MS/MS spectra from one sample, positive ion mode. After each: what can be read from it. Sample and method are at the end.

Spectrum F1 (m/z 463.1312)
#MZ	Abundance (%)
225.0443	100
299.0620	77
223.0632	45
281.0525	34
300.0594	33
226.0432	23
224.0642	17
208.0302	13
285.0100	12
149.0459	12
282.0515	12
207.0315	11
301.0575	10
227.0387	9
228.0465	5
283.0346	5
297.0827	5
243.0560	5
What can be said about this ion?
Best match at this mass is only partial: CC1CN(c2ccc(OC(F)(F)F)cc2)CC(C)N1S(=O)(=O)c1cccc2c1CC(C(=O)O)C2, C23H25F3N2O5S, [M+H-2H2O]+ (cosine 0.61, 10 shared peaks). Formula: undetermined. RT 410 s.

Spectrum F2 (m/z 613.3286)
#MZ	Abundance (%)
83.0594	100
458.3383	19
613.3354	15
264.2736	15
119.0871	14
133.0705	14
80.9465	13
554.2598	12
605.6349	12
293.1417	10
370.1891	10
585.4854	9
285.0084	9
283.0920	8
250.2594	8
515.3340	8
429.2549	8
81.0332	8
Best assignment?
Ion formula probably C34H37N12+. This scan alone may not settle the call. RT 415 s.

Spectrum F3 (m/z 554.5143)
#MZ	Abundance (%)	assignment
264.2688	100	C18H34N+
311.2966	48
283.2613	29	C18H35O2+
265.2697	27
551.6250	20
252.2670	17	C17H34N+
312.3032	11
551.5584	8
266.2776	7
406.2310	6
122.0586	6
282.2544	6
235.2386	6
264.3208	6
96.0834	6
121.1022	5
152.9848	5
107.9632	5
Annotation?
Probably Cer 34:1;O3, C34H67NO4, as [M+H]+. RT 420 s.

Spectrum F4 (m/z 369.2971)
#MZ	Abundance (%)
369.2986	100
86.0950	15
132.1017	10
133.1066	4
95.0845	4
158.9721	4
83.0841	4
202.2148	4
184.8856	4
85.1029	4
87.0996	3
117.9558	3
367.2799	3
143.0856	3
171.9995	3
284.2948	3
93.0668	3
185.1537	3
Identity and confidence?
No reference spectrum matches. Formula: undetermined. By mass alone: 143.0856 C11H11+, 95.0845 C7H11+. RT 422 s.

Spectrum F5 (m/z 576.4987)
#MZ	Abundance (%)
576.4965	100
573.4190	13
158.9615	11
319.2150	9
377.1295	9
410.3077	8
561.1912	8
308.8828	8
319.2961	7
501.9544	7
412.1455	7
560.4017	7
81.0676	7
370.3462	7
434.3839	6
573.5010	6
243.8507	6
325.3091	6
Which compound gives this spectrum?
Composition C34H67NNaO4+; not identified further. This ion alone may not settle the call. RT 421 s.

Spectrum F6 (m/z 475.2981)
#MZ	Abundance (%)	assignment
251.0469	100	C12H12O4P+
307.1091	70	C16H20O4P+
363.1717	58	C20H28O4P+
473.3439	24
308.1148	19
252.0497	18
473.3857	12
147.1189	9
364.1727	8
184.8910	7
119.0034	6
363.1316	6
82.9476	5
128.9525	5
307.2247	5
212.1236	5
320.2275	5
472.4888	5
Annotation?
Tentatively bis(2,4-ditert-butylphenyl) hydrogen phosphate, CC(C)(C)c1ccc(OP(=O)(O)Oc2ccc(C(C)(C)C)cc2C(C)(C)C)c(C(C)(C)C)c1 (C28H43O4P, [M+H]+). RT 405 s.
Candidates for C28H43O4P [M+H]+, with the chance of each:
bis(2,4-ditert-butylphenyl) hydrogen phosphate, CC(C)(C)c1ccc(OP(=O)(O)Oc2ccc(C(C)(C)C)cc2C(C)(C)C)c(C(C)(C)C)c1: 53%
something else: 47%

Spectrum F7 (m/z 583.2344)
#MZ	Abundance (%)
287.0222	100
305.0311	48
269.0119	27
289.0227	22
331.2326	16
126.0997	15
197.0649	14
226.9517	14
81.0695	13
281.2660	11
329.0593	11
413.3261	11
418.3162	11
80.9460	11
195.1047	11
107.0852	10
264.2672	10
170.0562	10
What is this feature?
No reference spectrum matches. Formula: undetermined. By mass alone: 107.0852 C8H11+, 81.0695 C6H9+. RT 414 s.

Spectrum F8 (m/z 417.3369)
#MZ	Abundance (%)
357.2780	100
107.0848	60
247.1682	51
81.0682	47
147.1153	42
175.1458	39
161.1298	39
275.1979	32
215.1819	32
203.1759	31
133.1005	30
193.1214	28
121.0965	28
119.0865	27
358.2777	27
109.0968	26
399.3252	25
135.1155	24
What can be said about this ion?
Composition C27H45O3+; not identified further. Much of the strong signal is not assigned to this ion. RT 416 s.

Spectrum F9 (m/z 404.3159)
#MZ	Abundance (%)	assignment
120.0802	100	C8H10N+
166.0882	55
121.0647	26	C8H9O+
188.0911	8
167.0324	8
275.8127	7
95.0879	7
247.0960	7
193.0879	7
131.0489	6	C9H7O+
103.0541	6	C8H7+
343.2623	6	C23H35O2+ (C2H7NO lost)
91.0529	6
292.0015	6
184.8916	5
401.2956	5
237.9756	5
277.1329	5
Identity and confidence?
Tentatively Phe-C16:0, CCCCCCCCCCCCCCCC(=O)NC(Cc1ccccc1)C(=O)O or a related isomer (C25H41NO3, [M+H]+). This scan alone may not settle the call. RT 421 s.
Candidates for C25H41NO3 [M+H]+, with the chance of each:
Phe-C16:0, CCCCCCCCCCCCCCCC(=O)NC(Cc1ccccc1)C(=O)O: 40%
something else: 60%

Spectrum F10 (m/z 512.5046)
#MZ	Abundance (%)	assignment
283.2625	100	C18H35O2+
512.5017	82	C32H66NO3+ (precursor)
256.2645	73	C16H34NO+
311.2950	21	C20H39O2+
284.2719	17
169.0413	10
409.2078	10
307.1099	10
102.0907	9	C5H12NO+
164.0820	9
195.9199	9
437.2147	9
204.9648	9
313.0936	9
256.0577	9
89.0713	9
196.9252	9
220.9495	9
What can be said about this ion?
Ion formula probably C32H66NO3+. RT 405 s.

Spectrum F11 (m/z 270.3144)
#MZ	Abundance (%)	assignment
270.3156	100	C18H40N+ (precursor)
186.2215	44	C12H28N+ (C6H12 lost)
184.2076	5
102.1242	5
254.2430	4
97.1044	3
135.0856	3
85.1029	3
81.0720	3
116.1099	2
93.0704	2
188.0992	2
175.7848	2
174.1055	2
229.1402	2
155.0666	2
213.8892	2
146.0654	1
Best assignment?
Composition C18H40N+; not identified further. This scan alone may not settle the call. RT 419 s.

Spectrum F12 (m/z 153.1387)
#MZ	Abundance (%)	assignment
153.1383	100	C9H17N2+ (precursor)
96.0810	19	C6H10N+ (C3H7N lost)
125.1075	11	C7H13N2+ (C2H4 lost)
111.0923	8	C6H11N2+ (C3H6 lost)
98.0841	3
97.0819	3
123.0903	3
110.0404	3
124.0915	2
93.0423	2
126.1114	2
84.0671	2
75.9453	2
107.0854	2	C8H11+ (CH6N2 lost)
112.1011	2
118.0295	1
98.0656	1
137.1007	1
What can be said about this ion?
Composition C9H17N2+; not identified further. This scan alone may not settle the call. RT 414 s.

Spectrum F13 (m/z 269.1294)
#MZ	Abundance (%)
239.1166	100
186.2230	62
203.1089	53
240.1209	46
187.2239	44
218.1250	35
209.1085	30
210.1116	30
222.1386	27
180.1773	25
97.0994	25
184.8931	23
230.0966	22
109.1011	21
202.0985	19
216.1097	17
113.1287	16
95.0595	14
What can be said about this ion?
Ion formula probably C16H17N2O2+. Much of the strong signal is not assigned to this ion. RT 406 s.

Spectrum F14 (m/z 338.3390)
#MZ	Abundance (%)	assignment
83.0846	100	C6H11+
97.1015	69	C7H13+
107.0842	63
100.0755	50	C5H10NO+
121.1002	49	C9H13+
111.0815	36
135.1166	33	C10H15+
149.1342	32
93.0694	29	C7H9+
114.0915	26	C6H12NO+
109.1021	24
123.1162	24	C9H15+
81.0695	22	C6H9+
111.1159	22	C8H15+
79.0534	20	C6H7+
153.1281	19
97.0660	16
86.0568	15
What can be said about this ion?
Likely formula C22H43NO ([M+H]+, ion C22H44NO+). Likely class: Fatty Acyls. RT 418 s.

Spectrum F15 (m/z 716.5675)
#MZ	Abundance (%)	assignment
264.2694	100	C18H34N+
265.2733	33
184.0713	26
518.4976	20
252.2721	19
519.4988	15
282.2769	13	C18H36NO+
520.5110	10
536.5045	10	C34H66NO3+
507.4978	9
506.4981	8
537.5140	7
253.2765	5
266.2895	4
380.3023	4
250.1779	4
538.9043	4
295.2386	3
Best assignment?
Tentatively the lipid HexCer 34:1;O3 (C40H77NO9, [M+H]+). This scan alone may not settle the call. RT 419 s.

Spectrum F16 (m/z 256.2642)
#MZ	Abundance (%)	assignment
256.2641	100
88.0752	31	C4H10NO+
102.0905	18	C5H12NO+
130.1221	5	C7H16NO+
81.0699	5	C6H9+
116.1078	4
144.1381	4	C8H18NO+
89.0784	4
110.0983	4
186.1823	3
97.1006	3	C7H13+
158.9849	3
189.9985	3
149.9455	3
86.0590	2	C4H8NO+
85.0987	2
115.9563	2
254.1355	2
What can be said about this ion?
Likely formula C16H33NO ([M+H]+, ion C16H34NO+). RT 416 s.

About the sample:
Species: Peptoniphilus sp. oral taxon 386
Mass spectrometer: maXis
Preparation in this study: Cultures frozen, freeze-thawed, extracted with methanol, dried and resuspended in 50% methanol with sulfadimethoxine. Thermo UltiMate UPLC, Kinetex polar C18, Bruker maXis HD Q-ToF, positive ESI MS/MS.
Time: 72 h anaerobic incubation
Extract: methanol
Medium: fecal culture medium with bile salts
Material: bacterial culture
Strain: Peptoniphilus sp. F0131
Method: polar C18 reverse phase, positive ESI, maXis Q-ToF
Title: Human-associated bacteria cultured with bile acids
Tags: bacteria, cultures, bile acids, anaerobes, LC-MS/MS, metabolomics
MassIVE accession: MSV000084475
